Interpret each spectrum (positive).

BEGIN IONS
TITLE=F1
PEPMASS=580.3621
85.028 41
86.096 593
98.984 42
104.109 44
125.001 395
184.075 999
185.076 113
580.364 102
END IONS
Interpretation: C28H55NO9P+; most likely C28H54NO9P as [M+H]+. No structure assigned. Class: Glycerophospholipids. Estimated probability 0.90. Observed at 528 s.
Assigned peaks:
  580.364 = C28H55NO9P+ (precursor)
  125.001 = C2H6O4P+
  104.109 = C5H14NO+
  98.984 = H4O4P+
  86.096 = C5H12N+
  85.028 = C4H5O2+

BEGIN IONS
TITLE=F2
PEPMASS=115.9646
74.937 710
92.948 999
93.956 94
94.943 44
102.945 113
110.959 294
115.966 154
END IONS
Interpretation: Reads as inorganic or metal-containing ion. Estimated probability 0.80. Observed at 530 s.

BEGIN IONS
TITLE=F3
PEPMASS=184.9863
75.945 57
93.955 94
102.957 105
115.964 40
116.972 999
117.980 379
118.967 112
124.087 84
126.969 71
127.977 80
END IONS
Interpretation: Reads as inorganic or metal-containing ion. Estimated probability 0.80. Observed at 532 s.

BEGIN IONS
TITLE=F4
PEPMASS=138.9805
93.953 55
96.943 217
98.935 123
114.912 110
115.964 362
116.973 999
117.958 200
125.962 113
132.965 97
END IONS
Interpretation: Reads as inorganic or metal-containing ion. Estimated probability 0.80. Observed at 533 s.

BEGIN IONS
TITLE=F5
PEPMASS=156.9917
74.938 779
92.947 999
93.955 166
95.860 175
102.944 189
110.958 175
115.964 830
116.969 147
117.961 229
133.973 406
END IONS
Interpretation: Reads as inorganic or metal-containing ion. Estimated probability 0.80. Observed at 536 s.

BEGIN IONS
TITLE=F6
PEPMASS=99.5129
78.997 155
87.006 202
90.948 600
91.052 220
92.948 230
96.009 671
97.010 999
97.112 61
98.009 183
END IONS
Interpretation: Formula: undetermined. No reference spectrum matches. Observed at 537 s.

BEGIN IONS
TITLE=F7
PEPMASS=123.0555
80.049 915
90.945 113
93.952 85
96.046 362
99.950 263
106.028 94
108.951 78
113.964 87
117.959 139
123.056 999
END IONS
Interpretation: Tentatively Nicotinamide, NC(=O)c1cccnc1 or a related isomer (C6H6N2O, [M+H]+). Class: Pyridines and derivatives. This scan alone may not settle the call. Estimated probability 0.51. Observed at 539 s.
Candidates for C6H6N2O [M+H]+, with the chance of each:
  Nicotinamide, NC(=O)c1cccnc1 30%
  Isonicotinamide, NC(=O)c1ccncc1 9%
  not listed 61%
Assigned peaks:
  123.056 = C6H7N2O+ (precursor)
  106.028 = C6H4NO+ (loss of NH3)
  96.046 = C5H6NO+ (loss of HCN)
  80.049 = C5H6N+ (loss of HNCO)

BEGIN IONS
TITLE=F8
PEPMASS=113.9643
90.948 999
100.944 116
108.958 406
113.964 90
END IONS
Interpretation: Probably not a sample metabolite as such: iron adduct ion, FeC2H4NO+. Estimated probability 0.96. Observed at 540 s.

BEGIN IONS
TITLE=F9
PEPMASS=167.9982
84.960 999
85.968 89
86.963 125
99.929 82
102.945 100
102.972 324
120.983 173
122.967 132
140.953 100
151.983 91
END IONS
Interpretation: Reads as inorganic or metal-containing ion. This scan alone may not settle the call. Estimated probability 0.78. Observed at 545 s.

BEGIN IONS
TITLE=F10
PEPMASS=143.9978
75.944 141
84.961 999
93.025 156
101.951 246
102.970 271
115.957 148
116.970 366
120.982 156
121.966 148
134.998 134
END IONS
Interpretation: Reads as inorganic or metal-containing ion. This scan alone may not settle the call. Estimated probability 0.74. Observed at 548 s.

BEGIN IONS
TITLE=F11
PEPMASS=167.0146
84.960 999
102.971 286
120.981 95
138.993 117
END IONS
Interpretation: Reads as inorganic or metal-containing ion. Estimated probability 0.80. Observed at 550 s.

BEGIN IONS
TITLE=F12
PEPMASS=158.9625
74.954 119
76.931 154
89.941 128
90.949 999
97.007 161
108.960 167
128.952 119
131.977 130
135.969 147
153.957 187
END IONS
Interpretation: Reads as inorganic or metal-containing ion. This scan alone may not settle the call. Estimated probability 0.78. Observed at 557 s.

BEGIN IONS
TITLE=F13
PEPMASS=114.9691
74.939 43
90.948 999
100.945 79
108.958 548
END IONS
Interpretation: Reads as inorganic or metal-containing ion. Estimated probability 0.80. Observed at 567 s.

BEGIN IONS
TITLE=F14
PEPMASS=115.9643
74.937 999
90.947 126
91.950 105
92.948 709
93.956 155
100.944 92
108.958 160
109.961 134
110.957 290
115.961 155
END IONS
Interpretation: Reads as inorganic or metal-containing ion. Estimated probability 0.80. Observed at 567 s.

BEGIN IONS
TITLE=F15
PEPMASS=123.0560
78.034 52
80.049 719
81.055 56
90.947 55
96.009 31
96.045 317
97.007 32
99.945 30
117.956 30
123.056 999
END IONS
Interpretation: [M+H]+ of C6H6N2O, probably Nicotinamide, NC(=O)c1cccnc1. Class: Pyridines and derivatives. This scan alone may not settle the call. Estimated probability 0.89. Observed at 573 s.
Candidates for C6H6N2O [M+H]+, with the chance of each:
  Nicotinamide, NC(=O)c1cccnc1 89%
  not listed 11%
Assigned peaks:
  123.056 = C6H7N2O+ (precursor)
  96.045 = C5H6NO+ (loss of HCN)
  80.049 = C5H6N+ (loss of HNCO)
  78.034 = C5H4N+ (loss of CH3NO)

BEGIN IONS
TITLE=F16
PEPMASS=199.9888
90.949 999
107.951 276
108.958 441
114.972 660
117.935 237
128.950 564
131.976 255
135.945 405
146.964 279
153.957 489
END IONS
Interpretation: Reads as inorganic or metal-containing ion. Estimated probability 0.80. Observed at 575 s.

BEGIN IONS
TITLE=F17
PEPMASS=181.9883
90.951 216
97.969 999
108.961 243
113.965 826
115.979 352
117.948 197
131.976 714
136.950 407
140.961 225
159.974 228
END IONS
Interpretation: Reads as inorganic or metal-containing ion. Estimated probability 0.80. Observed at 578 s.

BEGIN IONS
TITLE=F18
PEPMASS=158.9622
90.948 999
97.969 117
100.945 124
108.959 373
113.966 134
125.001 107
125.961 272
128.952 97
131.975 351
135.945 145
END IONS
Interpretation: Reads as inorganic or metal-containing ion. Estimated probability 0.80. Observed at 578 s.

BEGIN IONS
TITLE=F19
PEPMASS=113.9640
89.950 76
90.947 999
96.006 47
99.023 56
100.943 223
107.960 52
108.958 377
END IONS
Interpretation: Probably not a sample metabolite as such: iron adduct ion, FeC2H4NO+. Estimated probability 0.96. Observed at 578 s.

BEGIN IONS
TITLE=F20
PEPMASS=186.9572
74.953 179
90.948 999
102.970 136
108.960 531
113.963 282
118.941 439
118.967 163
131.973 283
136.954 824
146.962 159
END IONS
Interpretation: Reads as inorganic or metal-containing ion. Estimated probability 0.80. Observed at 579 s.

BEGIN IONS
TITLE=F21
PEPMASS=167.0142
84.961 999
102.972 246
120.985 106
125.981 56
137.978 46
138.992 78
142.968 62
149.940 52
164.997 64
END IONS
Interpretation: Reads as inorganic or metal-containing ion. Estimated probability 0.80. Observed at 580 s.

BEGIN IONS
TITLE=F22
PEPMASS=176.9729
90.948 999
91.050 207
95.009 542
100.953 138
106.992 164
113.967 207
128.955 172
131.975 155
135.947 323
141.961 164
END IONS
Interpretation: Reads as inorganic or metal-containing ion. This scan alone may not settle the call. Estimated probability 0.76. Observed at 587 s.

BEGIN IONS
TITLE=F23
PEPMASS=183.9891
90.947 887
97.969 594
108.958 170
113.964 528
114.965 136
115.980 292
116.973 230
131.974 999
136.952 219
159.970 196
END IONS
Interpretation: Reads as inorganic or metal-containing ion. Estimated probability 0.80. Observed at 594 s.

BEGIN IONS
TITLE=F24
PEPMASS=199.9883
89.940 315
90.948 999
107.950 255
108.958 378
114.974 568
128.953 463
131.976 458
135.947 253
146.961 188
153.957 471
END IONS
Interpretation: Reads as inorganic or metal-containing ion. Estimated probability 0.80. Observed at 599 s.

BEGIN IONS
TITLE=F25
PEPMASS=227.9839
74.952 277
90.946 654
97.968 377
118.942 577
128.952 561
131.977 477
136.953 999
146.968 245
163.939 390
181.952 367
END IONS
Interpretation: Reads as inorganic or metal-containing ion. Estimated probability 0.80. Observed at 601 s.

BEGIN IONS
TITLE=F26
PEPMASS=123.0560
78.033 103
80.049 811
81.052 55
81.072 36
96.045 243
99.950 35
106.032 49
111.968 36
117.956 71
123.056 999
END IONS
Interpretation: [M+H]+ of C6H6N2O, probably Nicotinamide, NC(=O)c1cccnc1. Class: Pyridines and derivatives. Estimated probability 0.89. Observed at 606 s.
Candidates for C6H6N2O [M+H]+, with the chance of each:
  Nicotinamide, NC(=O)c1cccnc1 89%
  not listed 11%
Assigned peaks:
  123.056 = C6H7N2O+ (precursor)
  96.045 = C5H6NO+ (loss of HCN)
  80.049 = C5H6N+ (loss of HNCO)
  78.033 = C5H4N+ (loss of CH3NO)

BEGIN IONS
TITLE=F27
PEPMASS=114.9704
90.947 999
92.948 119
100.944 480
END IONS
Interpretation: Reads as inorganic or metal-containing ion. Estimated probability 0.80. Observed at 611 s.

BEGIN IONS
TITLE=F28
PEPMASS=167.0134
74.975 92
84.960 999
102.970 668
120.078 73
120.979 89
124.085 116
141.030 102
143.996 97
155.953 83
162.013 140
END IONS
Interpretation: Reads as inorganic or metal-containing ion. Estimated probability 0.80. Observed at 614 s.

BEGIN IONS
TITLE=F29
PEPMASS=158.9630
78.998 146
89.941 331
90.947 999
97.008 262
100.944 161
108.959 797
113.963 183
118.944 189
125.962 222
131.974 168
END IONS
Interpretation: Reads as inorganic or metal-containing ion. Estimated probability 0.80. Observed at 617 s.

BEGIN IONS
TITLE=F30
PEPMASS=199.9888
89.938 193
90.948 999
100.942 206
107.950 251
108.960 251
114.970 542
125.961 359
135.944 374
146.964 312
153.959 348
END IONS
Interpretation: Reads as inorganic or metal-containing ion. This scan alone may not settle the call. Estimated probability 0.78. Observed at 619 s.

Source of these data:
Source: Mus musculus
MS platform: maXis
Study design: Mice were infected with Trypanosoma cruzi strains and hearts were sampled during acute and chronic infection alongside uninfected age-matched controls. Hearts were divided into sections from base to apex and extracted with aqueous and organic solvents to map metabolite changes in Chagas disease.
Material: heart tissue
Data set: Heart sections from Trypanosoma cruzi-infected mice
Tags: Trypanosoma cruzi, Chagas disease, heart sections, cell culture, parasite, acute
